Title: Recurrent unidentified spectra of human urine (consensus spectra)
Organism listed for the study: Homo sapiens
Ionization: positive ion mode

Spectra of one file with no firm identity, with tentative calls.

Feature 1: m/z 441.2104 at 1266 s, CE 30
strong (>30%): 265.1778 [C14H26NaO3+]
medium (5-30%): 95.0856 [C7H11+] 202.8691 283.2417 315.9803 386.0167 423.2573 441.2118 [C20H34NaO9+ precursor]
weak (<5%): 118.0748 191.0086 250.2809
Interpretation: Likely formula C20H34O9 ([M+Na]+, ion C20H34NaO9+). Another ion of the same compound would help confirm this. (p = 0.88)

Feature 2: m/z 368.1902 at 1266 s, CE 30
strong (>30%): 69.0701 [C5H9+] 114.0554 [C5H8NO2+] 160.0608 [C6H10NO4+] 240.0515 262.1634 [C16H24NS+] 282.0673 282.1098 308.1684 [C17H26NO2S+ loss of C2H4O2] 322.1844 [C18H28NO2S+ loss of CH2O2]
medium (5-30%): 67.0543 [C5H7+] 81.0699 [C6H9+] 85.0286 [C4H5O2+] 88.0395 [C3H6NO2+] 95.0857 [C7H11+] 109.1014 [C8H13+] 119.0856 [C9H11+] 129.9957 [C4H4NO2S+] 140.0344 [C6H6NO3+] 142.0502 [C6H8NO3+] 184.9907 [C7H5O4S+] 205.0175 212.9969 219.1201 [C14H19S+] 243.0907 263.0957 264.0999 281.1057 283.0672 287.0790 300.1210 301.0804 326.0569 327.1842 345.1371 345.1957 368.1892 [C19H30NO4S+ precursor]
Interpretation: Likely formula C19H29NO4S ([M+H]+, ion C19H30NO4S+). This scan alone may not settle the call. (p = 0.70)

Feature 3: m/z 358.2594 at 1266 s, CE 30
strong (>30%): 81.0702 [C6H9+] 82.0735 95.0858 [C7H11+] 96.0892 137.1328 [C10H17+] 138.1362 155.1434 [C10H19O+] 156.1467
medium (5-30%): 60.0810 [C3H10N+] 61.0842 67.0544 [C5H7+] 83.0857 [C6H11+] 85.0288 [C4H5O2+] 86.0318 98.9755 116.9859 119.0857 [C9H11+] 144.1021 [C7H14NO2+] 145.0499 [C6H9O4+] 147.0805 [C10H11O+] 162.9915 207.1013 231.0904 233.0851 235.1008 249.1489 297.1012 299.1287 300.1892 313.1801 341.1747
weak (<5%): 165.0909 [C10H13O2+] 243.1381 256.1015 281.1167 285.1129
Interpretation: A weak lead: CAR 12:1;O, C19H35NO5, [M+H]+. (p = 0.60)

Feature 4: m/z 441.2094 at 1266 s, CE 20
strong (>30%): 441.2094 [C20H34NaO9+ precursor]
medium (5-30%): 265.1771 [C14H26NaO3+]
weak (<5%): 241.1042 264.1650 265.1431 266.1806 284.0703 302.0806
Interpretation: Likely formula C20H34O9 ([M+Na]+, ion C20H34NaO9+). Another ion of the same compound would help confirm this. (p = 0.88)

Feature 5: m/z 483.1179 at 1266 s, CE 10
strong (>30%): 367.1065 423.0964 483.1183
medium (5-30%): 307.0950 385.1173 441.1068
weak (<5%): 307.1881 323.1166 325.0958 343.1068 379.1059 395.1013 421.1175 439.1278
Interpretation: Neutral losses: C2H2O to 441.1068, C2H4O2 to 423.0964.

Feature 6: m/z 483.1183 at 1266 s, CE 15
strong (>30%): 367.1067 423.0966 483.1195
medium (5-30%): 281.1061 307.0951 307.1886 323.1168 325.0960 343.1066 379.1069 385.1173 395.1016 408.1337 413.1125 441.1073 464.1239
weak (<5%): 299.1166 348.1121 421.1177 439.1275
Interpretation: Neutral losses: C2H2O to 441.1073, C2H4O2 to 423.0966.

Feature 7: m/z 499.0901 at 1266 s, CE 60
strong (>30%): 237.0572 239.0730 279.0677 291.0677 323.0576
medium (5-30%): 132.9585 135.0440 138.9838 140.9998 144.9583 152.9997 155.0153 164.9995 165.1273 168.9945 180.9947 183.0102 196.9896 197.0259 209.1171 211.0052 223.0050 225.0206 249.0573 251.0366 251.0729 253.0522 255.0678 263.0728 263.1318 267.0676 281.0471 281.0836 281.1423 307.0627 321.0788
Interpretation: Neutral losses: C6H8O6 to 323.0576. Fragments with one fitting formula: 165.1273 C11H17O+.

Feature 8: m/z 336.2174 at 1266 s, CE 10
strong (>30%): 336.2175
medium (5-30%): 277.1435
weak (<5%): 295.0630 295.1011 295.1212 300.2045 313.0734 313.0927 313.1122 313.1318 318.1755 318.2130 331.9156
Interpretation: Best ion formula, uncertain: C19H30NO4+.

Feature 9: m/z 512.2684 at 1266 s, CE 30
strong (>30%): 76.0395 [C2H6NO2+] 321.2579 [C24H33+] 335.2193 336.1578 [C18H24O6+•] 336.2231
medium (5-30%): 85.0649 [C5H9O+] 133.1011 [C10H13+] 135.1167 [C10H15+] 137.0597 [C8H9O2+] 145.1012 [C11H13+] 159.1169 [C12H15+] 161.1324 [C12H17+] 185.1325 [C14H17+] 201.1638 [C15H21+] 211.1483 [C16H19+] 213.1637 [C16H21+] 311.2732 [C23H35+] 339.2685 [C24H35O+] 419.2259 [C24H35O4S+ loss of C2H7NO3]
weak (<5%): 109.1013 [C8H13+] 147.1168 175.1481 [C13H19+] 189.1638 [C14H21+] 336.0876
Interpretation: Best ion formula, uncertain: C26H42NO7S+. (p = 0.65)

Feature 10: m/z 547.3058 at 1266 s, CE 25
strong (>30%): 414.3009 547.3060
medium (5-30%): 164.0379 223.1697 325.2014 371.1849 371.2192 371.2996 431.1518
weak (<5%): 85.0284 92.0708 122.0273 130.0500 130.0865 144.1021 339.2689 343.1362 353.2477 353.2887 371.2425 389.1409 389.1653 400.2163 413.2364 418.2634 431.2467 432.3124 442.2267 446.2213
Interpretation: Neutral losses: C5H7NO3 to 418.2634. Fragments with one fitting formula: 144.1021 C7H14NO2+, 130.0865 C6H12NO2+, 130.0500 C5H8NO3+.

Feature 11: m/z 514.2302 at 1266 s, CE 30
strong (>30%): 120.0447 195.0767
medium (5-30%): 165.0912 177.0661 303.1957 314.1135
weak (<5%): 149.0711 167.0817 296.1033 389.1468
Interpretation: Fragments with one fitting formula: 165.0912 C10H13O2+.

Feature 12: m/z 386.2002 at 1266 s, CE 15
strong (>30%): 160.0606 [C6H10NO4+] 322.1840 [C18H28NO2S+ loss of CH2O2 + H2O] 368.1893 [C19H30NO4S+ loss of H2O] 386.2017 [C19H32NO5S+ precursor]
medium (5-30%): 164.0375 [C5H10NO3S+] 223.1696 [C14H23O2+] 279.1414 [C16H23O2S+] 300.0774 308.1681 [C17H26NO2S+ loss of C2H6O3] 319.0609 324.0771 324.1996 [C18H30NO2S+ loss of CH2O3] 325.0747 326.0561 326.0998 342.0876 343.0832 344.1107 345.0847 363.0497 368.0674
weak (<5%): 130.0498 186.0761 [C8H12NO4+] 198.0583
Interpretation: Best ion formula, uncertain: C19H32NO5S+. (p = 0.65)

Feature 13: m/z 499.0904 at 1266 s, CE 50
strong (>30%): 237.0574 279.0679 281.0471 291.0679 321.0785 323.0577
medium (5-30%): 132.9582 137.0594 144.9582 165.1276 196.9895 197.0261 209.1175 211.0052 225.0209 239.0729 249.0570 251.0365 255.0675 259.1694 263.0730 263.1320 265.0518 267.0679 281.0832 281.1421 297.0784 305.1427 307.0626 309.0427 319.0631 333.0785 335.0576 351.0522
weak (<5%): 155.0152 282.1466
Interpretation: Neutral losses: C6H8O6 to 323.0577. Fragments with one fitting formula: 165.1276 C11H17O+.

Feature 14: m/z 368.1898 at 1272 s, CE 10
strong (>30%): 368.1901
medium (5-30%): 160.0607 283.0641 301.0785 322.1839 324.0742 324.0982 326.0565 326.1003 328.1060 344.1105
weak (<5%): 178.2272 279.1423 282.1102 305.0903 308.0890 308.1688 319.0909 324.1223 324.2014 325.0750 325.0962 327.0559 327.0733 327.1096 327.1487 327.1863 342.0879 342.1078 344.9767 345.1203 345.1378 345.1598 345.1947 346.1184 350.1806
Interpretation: The ion is C19H30NO4S+. This scan alone may not settle the call.

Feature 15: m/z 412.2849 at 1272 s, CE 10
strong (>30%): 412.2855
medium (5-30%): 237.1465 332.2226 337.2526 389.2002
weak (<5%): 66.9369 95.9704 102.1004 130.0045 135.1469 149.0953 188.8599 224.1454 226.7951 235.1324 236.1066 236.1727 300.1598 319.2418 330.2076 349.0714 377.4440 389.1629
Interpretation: Best ion formula, uncertain: C26H38NO3+. This scan alone may not settle the call.

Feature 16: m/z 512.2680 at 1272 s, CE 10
strong (>30%): 414.3008 [C26H40NO3+ loss of H2O4S] 512.2673 [C26H42NO7S+ precursor]
medium (5-30%): 76.0393 [C2H6NO2+] 137.0596 [C8H9O2+] 319.1904 [C19H27O4+] 336.1573 [C18H24O6+•]
weak (<5%): 80.8774 135.1353 155.9268 199.1486 [C15H19+] 223.7927 244.8736 275.1331 285.7118 302.0573 339.2697 [C24H35O+] 404.4774 414.2703 417.1746 [C23H29O5S+ loss of C3H13NO2] 428.0193 455.7368 469.0776 482.9829 495.0916
Interpretation: Best ion formula, uncertain: C26H42NO7S+. (p = 0.69).
Candidates, with the chance of each: CC(CCC(=O)NCC(=O)O)C1CCC2C3CC=C4CC(OS(=O)(=O)O)CCC4(C)C3CCC12C as [M+H]+, p=30% | CC(CCC(=O)NCC(=O)O)C1CCC2C3C(O)CC4CC(OS(=O)(=O)O)CCC4(C)C3CCC12C as [M+H-H2O]+, p=18% | glycochenodeoxycholic acid 7-sulfate, CC(CCC(=O)NCC(=O)O)C1CCC2C3C(OS(=O)(=O)O)CC4CC(O)CCC4(C)C3CCC12C as [M+H-H2O]+, p=4% | glycodeoxycholic acid 3-sulfate, CC(CCC(=O)NCC(=O)O)C1CCC2C3CCC4CC(OS(=O)(=O)O)CCC4(C)C3CC(O)C12C as [M+H-H2O]+, p=4% | not listed, p=44%
